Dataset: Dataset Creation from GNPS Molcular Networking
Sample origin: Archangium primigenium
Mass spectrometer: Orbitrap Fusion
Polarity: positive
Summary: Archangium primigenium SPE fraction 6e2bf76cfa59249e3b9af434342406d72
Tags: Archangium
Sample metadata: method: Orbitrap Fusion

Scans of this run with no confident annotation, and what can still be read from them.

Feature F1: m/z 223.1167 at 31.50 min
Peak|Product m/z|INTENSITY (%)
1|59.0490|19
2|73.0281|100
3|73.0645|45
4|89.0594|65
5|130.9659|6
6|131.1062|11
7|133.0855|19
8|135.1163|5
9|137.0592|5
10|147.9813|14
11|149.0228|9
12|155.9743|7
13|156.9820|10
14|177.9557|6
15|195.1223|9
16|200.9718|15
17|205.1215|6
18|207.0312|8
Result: Tentatively 2-[2-[2-(2-hydroxyethoxy)ethoxy]ethoxy]ethyl formate, O=COCCOCCOCCOCCO (C9H18O6, [M+H]+).
Possible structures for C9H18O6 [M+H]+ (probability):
2-[2-[2-(2-hydroxyethoxy)ethoxy]ethoxy]ethyl formate, O=COCCOCCOCCOCCO 50%
other 50%
Assigned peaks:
195.1223 C8H19O5+ loss of CO
137.0592 C8H9O2+ loss of CH10O4
131.1062 C7H15O2+ loss of C2H4O4
89.0594 C4H9O2+
73.0645 C4H9O+
73.0281 C3H5O2+
59.0490 C3H7O+

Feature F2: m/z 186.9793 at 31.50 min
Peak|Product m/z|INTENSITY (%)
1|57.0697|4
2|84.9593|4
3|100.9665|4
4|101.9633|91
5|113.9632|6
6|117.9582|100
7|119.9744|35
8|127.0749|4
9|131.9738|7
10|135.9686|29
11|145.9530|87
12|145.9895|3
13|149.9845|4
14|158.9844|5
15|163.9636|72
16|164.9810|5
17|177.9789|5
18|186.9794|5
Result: Reads as inorganic or metal-containing ion.

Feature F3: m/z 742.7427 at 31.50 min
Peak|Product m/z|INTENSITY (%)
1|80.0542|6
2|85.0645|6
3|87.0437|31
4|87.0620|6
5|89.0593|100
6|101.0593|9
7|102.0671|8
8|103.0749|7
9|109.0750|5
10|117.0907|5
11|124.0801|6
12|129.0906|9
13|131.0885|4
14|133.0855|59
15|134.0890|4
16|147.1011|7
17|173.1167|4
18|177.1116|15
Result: By mass alone: 147.1011 C7H15O3+, 129.0906 C7H13O2+, 117.0907 C6H13O2+, 103.0749 C5H11O2+, 101.0593 C5H9O2+, 89.0593 C4H9O2+, 87.0437 C4H7O2+, 85.0645 C5H9O+.

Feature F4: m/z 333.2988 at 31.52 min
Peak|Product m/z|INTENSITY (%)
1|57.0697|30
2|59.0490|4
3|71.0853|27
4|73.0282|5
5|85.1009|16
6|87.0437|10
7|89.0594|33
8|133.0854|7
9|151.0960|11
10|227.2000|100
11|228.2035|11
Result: The ion is C19H41O4+. Class: Organooxygen compounds.
Assigned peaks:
151.0960 C6H15O4+
87.0437 C4H7O2+
85.1009 C6H13+
73.0282 C3H5O2+
71.0853 C5H11+
57.0697 C4H9+

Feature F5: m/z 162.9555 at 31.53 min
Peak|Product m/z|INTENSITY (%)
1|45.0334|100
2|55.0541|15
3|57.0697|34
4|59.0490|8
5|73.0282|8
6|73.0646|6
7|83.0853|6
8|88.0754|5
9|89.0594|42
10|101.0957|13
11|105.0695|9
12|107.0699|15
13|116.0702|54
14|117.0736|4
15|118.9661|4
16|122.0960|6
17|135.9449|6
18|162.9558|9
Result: Unknown.

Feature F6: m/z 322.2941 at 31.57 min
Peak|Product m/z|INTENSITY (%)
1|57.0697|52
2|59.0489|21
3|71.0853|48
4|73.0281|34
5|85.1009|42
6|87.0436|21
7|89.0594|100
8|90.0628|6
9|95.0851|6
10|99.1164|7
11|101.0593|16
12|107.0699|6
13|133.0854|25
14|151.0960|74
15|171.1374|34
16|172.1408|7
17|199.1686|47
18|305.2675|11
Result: Tentatively 2-[2-(2-undecoxyethoxy)ethoxy]ethanol, CCCCCCCCCCCOCCOCCOCCO or a related isomer (C17H36O4, [M+NH4]+). Class: Organooxygen compounds.
Possible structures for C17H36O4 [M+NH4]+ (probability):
2-[2-(2-undecoxyethoxy)ethoxy]ethanol, CCCCCCCCCCCOCCOCCOCCO 22%
other 78%
Assigned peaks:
305.2675 C17H37O4+ loss of NH3
171.1374 C10H19O2+
151.0960 C6H15O4+
107.0699 C4H11O3+
101.0593 C5H9O2+
99.1164 C7H15+
95.0851 C7H11+
87.0436 C4H7O2+
85.1009 C6H13+
73.0281 C3H5O2+
71.0853 C5H11+
59.0489 C3H7O+
57.0697 C4H9+

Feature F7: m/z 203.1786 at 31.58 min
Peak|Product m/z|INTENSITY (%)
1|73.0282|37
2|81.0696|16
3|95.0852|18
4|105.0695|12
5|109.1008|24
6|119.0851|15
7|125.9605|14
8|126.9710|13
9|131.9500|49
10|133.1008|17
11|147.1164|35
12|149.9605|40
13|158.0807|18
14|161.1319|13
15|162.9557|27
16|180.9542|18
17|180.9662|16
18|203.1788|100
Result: The ion is C15H23+.

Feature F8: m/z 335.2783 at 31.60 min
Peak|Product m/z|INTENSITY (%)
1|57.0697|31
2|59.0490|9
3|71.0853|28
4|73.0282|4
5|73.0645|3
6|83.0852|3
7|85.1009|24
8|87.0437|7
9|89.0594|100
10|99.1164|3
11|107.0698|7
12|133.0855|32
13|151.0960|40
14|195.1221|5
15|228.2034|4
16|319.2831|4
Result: Tentatively 2-[2-[2-(2-decoxyethoxy)ethoxy]ethoxy]ethanol, CCCCCCCCCCOCCOCCOCCOCCO or a related isomer (C18H38O5, [M+H]+).
Possible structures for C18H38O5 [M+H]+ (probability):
2-[2-[2-(2-decoxyethoxy)ethoxy]ethoxy]ethanol, CCCCCCCCCCOCCOCCOCCOCCO 68%
other 32%
Assigned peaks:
195.1221 C8H19O5+
151.0960 C6H15O4+
107.0698 C4H11O3+
87.0437 C4H7O2+
85.1009 C6H13+
71.0853 C5H11+
59.0490 C3H7O+
57.0697 C4H9+

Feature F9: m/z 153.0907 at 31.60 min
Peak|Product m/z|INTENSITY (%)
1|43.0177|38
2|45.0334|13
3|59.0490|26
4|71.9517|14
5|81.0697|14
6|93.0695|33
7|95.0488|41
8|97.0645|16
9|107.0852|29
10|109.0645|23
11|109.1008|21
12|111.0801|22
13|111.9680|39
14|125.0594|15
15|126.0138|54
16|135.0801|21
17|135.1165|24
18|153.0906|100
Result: C9H13O2+; most likely C9H12O2 as [M+H]+. No structure assigned.
Assigned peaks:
153.0906 C9H13O2+ precursor
135.0801 C9H11O+ loss of H2O
125.0594 C7H9O2+ loss of C2H4
111.0801 C7H11O+ loss of C2H2O
109.1008 C8H13+ loss of CO2
109.0645 C7H9O+ loss of C2H4O
107.0852 C8H11+ loss of CH2O2
97.0645 C6H9O+ loss of C3H4O
95.0488 C6H7O+ loss of C3H6O
93.0695 C7H9+ loss of C2H4O2
81.0697 C6H9+ loss of C3H4O2
59.0490 C3H7O+ loss of C6H6O
45.0334 C2H5O+
43.0177 C2H3O+

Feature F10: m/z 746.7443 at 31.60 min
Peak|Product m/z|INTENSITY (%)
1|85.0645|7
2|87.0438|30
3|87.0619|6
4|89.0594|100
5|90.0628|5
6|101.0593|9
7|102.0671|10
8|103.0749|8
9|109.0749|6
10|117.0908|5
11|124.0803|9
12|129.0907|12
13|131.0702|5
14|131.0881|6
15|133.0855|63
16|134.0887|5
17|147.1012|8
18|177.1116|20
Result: By mass alone: 147.1012 C7H15O3+, 129.0907 C7H13O2+, 103.0749 C5H11O2+, 101.0593 C5H9O2+, 89.0594 C4H9O2+, 87.0438 C4H7O2+, 85.0645 C5H9O+.

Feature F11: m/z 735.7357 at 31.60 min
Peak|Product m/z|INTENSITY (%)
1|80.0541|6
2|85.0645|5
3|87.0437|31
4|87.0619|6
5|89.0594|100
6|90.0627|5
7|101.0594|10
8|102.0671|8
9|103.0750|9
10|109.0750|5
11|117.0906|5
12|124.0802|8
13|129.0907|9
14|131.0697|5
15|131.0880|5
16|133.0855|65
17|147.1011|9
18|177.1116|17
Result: By mass alone: 147.1011 C7H15O3+, 129.0907 C7H13O2+, 117.0906 C6H13O2+, 103.0750 C5H11O2+, 101.0594 C5H9O2+, 89.0594 C4H9O2+, 87.0437 C4H7O2+, 85.0645 C5H9O+.

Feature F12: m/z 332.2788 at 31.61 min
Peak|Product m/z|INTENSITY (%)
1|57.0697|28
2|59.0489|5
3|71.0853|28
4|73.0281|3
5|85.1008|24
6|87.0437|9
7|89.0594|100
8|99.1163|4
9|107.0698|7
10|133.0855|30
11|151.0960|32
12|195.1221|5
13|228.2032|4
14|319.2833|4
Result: Tentative composition C18H38NO4+. Another ion of the same compound would help confirm this.
Assigned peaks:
151.0960 C6H15O4+
107.0698 C4H11O3+
87.0437 C4H7O2+
85.1008 C6H13+
71.0853 C5H11+
59.0489 C3H7O+
57.0697 C4H9+

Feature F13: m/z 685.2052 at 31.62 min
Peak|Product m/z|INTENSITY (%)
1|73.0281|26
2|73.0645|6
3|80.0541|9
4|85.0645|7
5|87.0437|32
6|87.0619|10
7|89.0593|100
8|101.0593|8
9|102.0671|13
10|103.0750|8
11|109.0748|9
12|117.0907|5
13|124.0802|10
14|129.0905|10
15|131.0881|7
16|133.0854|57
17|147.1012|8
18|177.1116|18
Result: Candidate ion formulas, none certain: C41H33O10+ (80% of fragment height). By mass alone: 147.1012 C7H15O3+, 129.0905 C7H13O2+, 103.0750 C5H11O2+, 101.0593 C5H9O2+, 89.0593 C4H9O2+, 87.0437 C4H7O2+, 85.0645 C5H9O+, 73.0645 C4H9O+, 73.0281 C3H5O2+.

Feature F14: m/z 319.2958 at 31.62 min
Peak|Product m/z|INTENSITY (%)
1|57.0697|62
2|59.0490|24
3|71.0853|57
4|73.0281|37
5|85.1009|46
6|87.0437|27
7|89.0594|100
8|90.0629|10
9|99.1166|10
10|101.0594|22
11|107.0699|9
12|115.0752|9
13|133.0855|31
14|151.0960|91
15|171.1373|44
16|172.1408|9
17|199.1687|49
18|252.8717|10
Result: By mass alone: 115.0752 C6H11O2+, 107.0699 C4H11O3+, 101.0594 C5H9O2+, 99.1166 C7H15+, 89.0594 C4H9O2+, 87.0437 C4H7O2+, 85.1009 C6H13+, 73.0281 C3H5O2+, 71.0853 C5H11+, 59.0490 C3H7O+, 57.0697 C4H9+.

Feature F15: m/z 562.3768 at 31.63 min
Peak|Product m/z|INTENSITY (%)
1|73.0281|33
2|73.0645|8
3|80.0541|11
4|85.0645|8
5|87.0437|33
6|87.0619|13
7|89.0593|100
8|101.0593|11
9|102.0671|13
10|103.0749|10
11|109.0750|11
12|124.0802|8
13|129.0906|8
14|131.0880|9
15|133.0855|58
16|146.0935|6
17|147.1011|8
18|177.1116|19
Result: By mass alone: 147.1011 C7H15O3+, 129.0906 C7H13O2+, 103.0749 C5H11O2+, 101.0593 C5H9O2+, 89.0593 C4H9O2+, 87.0437 C4H7O2+, 85.0645 C5H9O+, 73.0645 C4H9O+, 73.0281 C3H5O2+.

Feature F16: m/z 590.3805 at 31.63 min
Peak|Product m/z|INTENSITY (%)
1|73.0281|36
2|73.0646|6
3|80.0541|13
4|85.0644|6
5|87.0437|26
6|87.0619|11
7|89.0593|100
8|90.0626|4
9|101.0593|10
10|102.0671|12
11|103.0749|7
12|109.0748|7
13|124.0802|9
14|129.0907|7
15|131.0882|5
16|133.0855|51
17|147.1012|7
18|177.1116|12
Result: By mass alone: 147.1012 C7H15O3+, 129.0907 C7H13O2+, 103.0749 C5H11O2+, 101.0593 C5H9O2+, 89.0593 C4H9O2+, 87.0437 C4H7O2+, 85.0644 C5H9O+, 73.0646 C4H9O+, 73.0281 C3H5O2+.

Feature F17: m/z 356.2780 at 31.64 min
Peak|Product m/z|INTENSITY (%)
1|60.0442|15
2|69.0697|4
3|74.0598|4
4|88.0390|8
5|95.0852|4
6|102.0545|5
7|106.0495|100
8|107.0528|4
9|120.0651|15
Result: Tentatively the lipid FA 17:1 amide of serine (C20H37NO4, [M+H]+).
Assigned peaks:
120.0651 C4H10NO3+
106.0495 C3H8NO3+
102.0545 C4H8NO2+
88.0390 C3H6NO2+
60.0442 C2H6NO+

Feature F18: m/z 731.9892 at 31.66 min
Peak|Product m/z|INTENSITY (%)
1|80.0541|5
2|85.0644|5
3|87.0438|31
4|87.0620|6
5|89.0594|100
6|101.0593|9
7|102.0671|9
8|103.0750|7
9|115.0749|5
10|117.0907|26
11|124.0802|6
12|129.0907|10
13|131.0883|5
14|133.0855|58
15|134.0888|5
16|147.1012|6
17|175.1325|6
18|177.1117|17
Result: By mass alone: 147.1012 C7H15O3+, 129.0907 C7H13O2+, 117.0907 C6H13O2+, 103.0750 C5H11O2+, 101.0593 C5H9O2+, 89.0594 C4H9O2+, 87.0438 C4H7O2+.

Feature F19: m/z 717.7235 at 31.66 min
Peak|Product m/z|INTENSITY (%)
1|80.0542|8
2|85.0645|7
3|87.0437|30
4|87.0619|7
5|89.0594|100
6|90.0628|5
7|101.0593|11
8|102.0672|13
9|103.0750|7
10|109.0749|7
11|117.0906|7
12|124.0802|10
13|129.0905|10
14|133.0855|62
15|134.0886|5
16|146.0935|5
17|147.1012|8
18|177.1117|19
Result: By mass alone: 147.1012 C7H15O3+, 129.0905 C7H13O2+, 117.0906 C6H13O2+, 103.0750 C5H11O2+, 101.0593 C5H9O2+, 89.0594 C4H9O2+, 87.0437 C4H7O2+, 85.0645 C5H9O+.

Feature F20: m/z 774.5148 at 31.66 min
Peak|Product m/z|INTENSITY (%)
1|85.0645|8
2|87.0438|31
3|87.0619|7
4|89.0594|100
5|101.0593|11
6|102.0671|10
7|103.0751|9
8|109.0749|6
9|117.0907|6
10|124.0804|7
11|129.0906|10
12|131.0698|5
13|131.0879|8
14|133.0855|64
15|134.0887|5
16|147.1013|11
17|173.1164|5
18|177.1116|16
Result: By mass alone: 173.1164 C9H17O3+, 147.1013 C7H15O3+, 131.0698 C6H11O3+, 129.0906 C7H13O2+, 117.0907 C6H13O2+, 103.0751 C5H11O2+, 101.0593 C5H9O2+, 89.0594 C4H9O2+, 87.0438 C4H7O2+, 85.0645 C5H9O+.

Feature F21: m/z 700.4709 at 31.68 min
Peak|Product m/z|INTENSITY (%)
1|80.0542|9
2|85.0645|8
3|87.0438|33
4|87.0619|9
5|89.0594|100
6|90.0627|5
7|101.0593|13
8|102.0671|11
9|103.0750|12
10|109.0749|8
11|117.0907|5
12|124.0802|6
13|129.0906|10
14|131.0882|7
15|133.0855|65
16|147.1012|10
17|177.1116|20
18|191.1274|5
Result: Candidate ion formulas, none certain: C36H66N3O10+ (78% of fragment height). By mass alone: 147.1012 C7H15O3+, 129.0906 C7H13O2+, 117.0907 C6H13O2+, 103.0750 C5H11O2+, 101.0593 C5H9O2+, 89.0594 C4H9O2+, 87.0438 C4H7O2+, 85.0645 C5H9O+.

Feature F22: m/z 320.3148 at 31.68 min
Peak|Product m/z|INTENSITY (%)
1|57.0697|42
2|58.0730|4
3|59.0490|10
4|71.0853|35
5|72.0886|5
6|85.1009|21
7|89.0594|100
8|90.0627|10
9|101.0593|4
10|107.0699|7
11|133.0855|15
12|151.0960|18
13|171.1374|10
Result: Tentative composition C18H42NO3+.
Possible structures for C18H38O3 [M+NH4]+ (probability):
2-(2-tetradecoxyethoxy)ethanol, CCCCCCCCCCCCCCOCCOCCO 23%
other 77%
Assigned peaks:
171.1374 C10H19O2+
107.0699 C4H11O3+
85.1009 C6H13+
71.0853 C5H11+
59.0490 C3H7O+
57.0697 C4H9+

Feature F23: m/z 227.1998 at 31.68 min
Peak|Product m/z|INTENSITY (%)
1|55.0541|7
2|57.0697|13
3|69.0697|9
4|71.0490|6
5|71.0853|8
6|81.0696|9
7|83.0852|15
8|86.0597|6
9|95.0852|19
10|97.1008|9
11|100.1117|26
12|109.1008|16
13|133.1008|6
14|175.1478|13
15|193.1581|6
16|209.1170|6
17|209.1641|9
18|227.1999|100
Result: The ion is C14H27O2+. May be an in-source fragment.
Assigned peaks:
227.1999 C14H27O2+ precursor
193.1581 C13H21O+ loss of CH6O
175.1478 C13H19+ loss of CH8O2
109.1008 C8H13+
97.1008 C7H13+
95.0852 C7H11+
83.0852 C6H11+
81.0696 C6H9+
71.0853 C5H11+
71.0490 C4H7O+
69.0697 C5H9+
57.0697 C4H9+
55.0541 C4H7+

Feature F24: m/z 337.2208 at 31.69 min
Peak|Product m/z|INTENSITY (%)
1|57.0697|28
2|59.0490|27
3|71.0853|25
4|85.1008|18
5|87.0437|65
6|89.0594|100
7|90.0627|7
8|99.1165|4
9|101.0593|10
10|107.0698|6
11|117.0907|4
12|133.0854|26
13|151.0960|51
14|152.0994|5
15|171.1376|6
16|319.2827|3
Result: C16H33O7+; most likely C16H32O7 as [M+H]+. No structure assigned.
Assigned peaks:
171.1376 C10H19O2+
151.0960 C6H15O4+
107.0698 C4H11O3+
101.0593 C5H9O2+
89.0594 C4H9O2+
87.0437 C4H7O2+
85.1008 C6H13+
71.0853 C5H11+
59.0490 C3H7O+
57.0697 C4H9+

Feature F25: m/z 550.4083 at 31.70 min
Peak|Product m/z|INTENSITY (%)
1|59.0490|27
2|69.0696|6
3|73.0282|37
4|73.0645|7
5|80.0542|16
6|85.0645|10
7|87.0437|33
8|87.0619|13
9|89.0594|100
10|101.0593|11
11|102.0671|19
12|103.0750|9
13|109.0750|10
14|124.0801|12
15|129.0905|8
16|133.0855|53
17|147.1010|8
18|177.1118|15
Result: Tentative composition C32H56NO6+. A better scan would help confirm this.
Assigned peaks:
147.1010 C7H15O3+
129.0905 C7H13O2+
103.0750 C5H11O2+
101.0593 C5H9O2+
87.0437 C4H7O2+
85.0645 C5H9O+
73.0645 C4H9O+
73.0282 C3H5O2+
69.0696 C5H9+
59.0490 C3H7O+
